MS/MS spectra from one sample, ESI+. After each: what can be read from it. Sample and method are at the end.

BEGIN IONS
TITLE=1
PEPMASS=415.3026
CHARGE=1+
415.3025 100 C21H44NaO6+ (precursor)
398.3163 3
397.3091 20
351.1084 3
232.8769 3
115.0366 38 C3H8NaO3+
109.1012 4 C8H13+
95.0854 3 C7H11+
81.0699 3 C6H9+
END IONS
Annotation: Ion formula probably C21H44NaO6+. A better scan would help confirm this. tR 382 s.

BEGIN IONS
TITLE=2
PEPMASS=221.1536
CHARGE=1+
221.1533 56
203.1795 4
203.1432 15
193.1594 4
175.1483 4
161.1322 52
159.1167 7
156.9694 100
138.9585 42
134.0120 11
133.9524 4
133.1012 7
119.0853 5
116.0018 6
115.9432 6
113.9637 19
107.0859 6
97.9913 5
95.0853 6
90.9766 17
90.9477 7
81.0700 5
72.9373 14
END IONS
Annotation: Ion formula probably C14H21O2+. Much of the strong signal is not assigned to this ion. tR 382 s.

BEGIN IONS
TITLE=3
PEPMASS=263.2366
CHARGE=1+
263.2366 100 C18H31O+ (precursor)
246.2294 6
245.2261 38 C18H29+
175.1479 8 C13H19+
163.1483 12 C12H19+
161.1326 13 C12H17+
149.1326 18 C11H17+
147.1167 13 C11H15+
137.1318 8 C10H17+
135.1167 22 C10H15+
133.1011 19 C10H13+
123.1167 17 C9H15+
121.1012 26 C9H13+
119.0854 12 C9H11+
109.1011 34 C8H13+
107.0856 16 C8H11+
105.0695 9 C8H9+
97.1012 9 C7H13+
95.0854 65 C7H11+
93.0698 17 C7H9+
91.0541 8 C7H7+
83.0856 14 C6H11+
81.0700 67 C6H9+
79.0543 9 C6H7+
69.0701 12 C5H9+
67.0545 35 C5H7+
57.0703 11 C4H9+
55.0547 6 C4H7+
END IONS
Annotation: The ion is C18H31O+. tR 386 s.

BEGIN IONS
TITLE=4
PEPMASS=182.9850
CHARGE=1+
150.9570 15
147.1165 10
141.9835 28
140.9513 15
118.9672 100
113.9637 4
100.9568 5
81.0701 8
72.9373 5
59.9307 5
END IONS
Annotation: Reads as inorganic or metal-containing ion. tR 386 s.

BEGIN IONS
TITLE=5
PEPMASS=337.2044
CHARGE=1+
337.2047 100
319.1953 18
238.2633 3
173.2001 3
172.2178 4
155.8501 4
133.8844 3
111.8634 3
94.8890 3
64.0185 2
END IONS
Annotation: Small ions: 64.0185 C4H2N+. Tentative formulas, best first: C17H29N4OS+, score 0.25. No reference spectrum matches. tR 387 s.

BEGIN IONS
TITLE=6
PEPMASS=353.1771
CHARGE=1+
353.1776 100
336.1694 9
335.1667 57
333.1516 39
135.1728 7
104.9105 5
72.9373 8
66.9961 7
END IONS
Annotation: Ion formula probably C20H22FN4O+. A better scan would help confirm this. tR 387 s.

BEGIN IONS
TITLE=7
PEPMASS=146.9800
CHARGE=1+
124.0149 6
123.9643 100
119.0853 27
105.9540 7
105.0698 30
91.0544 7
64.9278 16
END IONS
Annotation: Reads as inorganic or metal-containing ion. A better scan would help confirm this. tR 393 s.

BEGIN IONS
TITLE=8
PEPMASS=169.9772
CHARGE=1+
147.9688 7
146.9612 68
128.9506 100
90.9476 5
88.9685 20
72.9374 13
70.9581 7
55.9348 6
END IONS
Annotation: Reads as inorganic or metal-containing ion. tR 394 s.

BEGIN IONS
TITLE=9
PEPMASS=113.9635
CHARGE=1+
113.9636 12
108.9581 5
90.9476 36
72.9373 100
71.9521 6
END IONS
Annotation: Reads as iron adduct ion (FeC2H4NO+). tR 396 s.

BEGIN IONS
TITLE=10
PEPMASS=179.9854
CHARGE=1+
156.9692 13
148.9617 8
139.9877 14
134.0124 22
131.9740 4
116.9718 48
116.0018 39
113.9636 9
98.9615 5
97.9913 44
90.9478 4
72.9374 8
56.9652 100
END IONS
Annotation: Reads as inorganic or metal-containing ion. tR 400 s.

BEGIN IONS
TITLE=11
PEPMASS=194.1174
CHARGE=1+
194.1174 100 C11H16NO2+ (precursor)
177.1271 3
148.9769 5
136.0476 4
135.1166 8 C10H15+
135.0439 66 C8H7O2+
130.9886 8
130.9669 3
129.9789 5
112.9783 6
112.9667 4
111.9682 11
107.0489 4 C7H7O+
71.9521 20
58.0655 21 C3H8N+
END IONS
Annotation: C11H16NO2+; most likely C11H16NO2 as [M]+. No structure assigned. tR 402 s.
Possible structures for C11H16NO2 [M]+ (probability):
  (4-carboxyphenyl)methyl-trimethylazanium, C[N+](C)(C)Cc1ccc(C(=O)O)cc1 0.48
  (3-carboxyphenyl)methyl-trimethylazanium, C[N+](C)(C)Cc1cccc(C(=O)O)c1 0.03
  something else 0.49

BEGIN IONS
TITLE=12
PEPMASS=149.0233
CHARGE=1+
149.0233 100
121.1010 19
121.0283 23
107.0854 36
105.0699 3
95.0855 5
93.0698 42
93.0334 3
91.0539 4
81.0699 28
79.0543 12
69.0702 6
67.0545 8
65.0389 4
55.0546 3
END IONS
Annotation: The ion is C8H5O3+. tR 402 s.

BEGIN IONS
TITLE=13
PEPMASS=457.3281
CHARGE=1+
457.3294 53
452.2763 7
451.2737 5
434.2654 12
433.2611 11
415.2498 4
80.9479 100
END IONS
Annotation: Ion formula probably C27H46NaO4+. This ion alone may not settle the call. Much of the strong signal is not assigned to this ion. tR 403 s.

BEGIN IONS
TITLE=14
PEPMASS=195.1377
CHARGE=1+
195.1380 15 C12H19O2+ (precursor)
177.1273 26 C12H17O+
159.1168 11 C12H15+
149.1325 11 C11H17+
148.9769 6
136.1202 6
136.0473 5
135.1167 98 C10H15+
135.0439 24
133.1010 11 C10H13+
131.9742 44
130.9888 5
121.1011 7 C9H13+
113.9636 100
112.9783 6
107.0854 19 C8H11+
95.0855 14 C7H11+
93.0699 23 C7H9+
90.9476 6
81.0700 27 C6H9+
72.9373 22
71.9521 18
58.0655 8
END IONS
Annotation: C12H19O2+; most likely C12H18O2 as [M+H]+. No structure assigned. Class: Lactones. tR 404 s.

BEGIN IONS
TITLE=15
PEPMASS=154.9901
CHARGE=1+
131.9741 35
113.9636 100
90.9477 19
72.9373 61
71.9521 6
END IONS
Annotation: Reads as inorganic or metal-containing ion. tR 405 s.

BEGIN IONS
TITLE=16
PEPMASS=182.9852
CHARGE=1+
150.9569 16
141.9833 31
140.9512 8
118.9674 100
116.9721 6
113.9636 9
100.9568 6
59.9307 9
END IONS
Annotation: Reads as inorganic or metal-containing ion. tR 409 s.

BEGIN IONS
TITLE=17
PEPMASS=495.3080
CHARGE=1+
437.9131 4
323.3532 5
229.0468 7 C6H14O7P+
173.0205 15 C3H10O6P+
155.0104 100 C3H8O5P+
98.9842 49 H4O4P+
83.0860 5 C6H11+
81.0699 4 C6H9+
END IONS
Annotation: C24H48O8P+; most likely C24H47O8P as [M+H]+. No structure assigned. tR 409 s.

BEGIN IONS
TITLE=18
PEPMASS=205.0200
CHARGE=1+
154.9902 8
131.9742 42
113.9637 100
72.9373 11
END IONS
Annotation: Reads as inorganic or metal-containing ion. tR 410 s.

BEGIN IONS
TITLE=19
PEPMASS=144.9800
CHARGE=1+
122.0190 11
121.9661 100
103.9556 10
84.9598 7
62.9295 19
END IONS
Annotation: Reads as inorganic or metal-containing ion. tR 415 s.

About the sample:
Sample origin: Rattus
Instrument: Q Exactive
Preparation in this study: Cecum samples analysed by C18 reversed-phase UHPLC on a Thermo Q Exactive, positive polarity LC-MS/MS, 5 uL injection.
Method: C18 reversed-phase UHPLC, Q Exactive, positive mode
Material: cecum
Dataset: SEED - Rat Cecum
Repository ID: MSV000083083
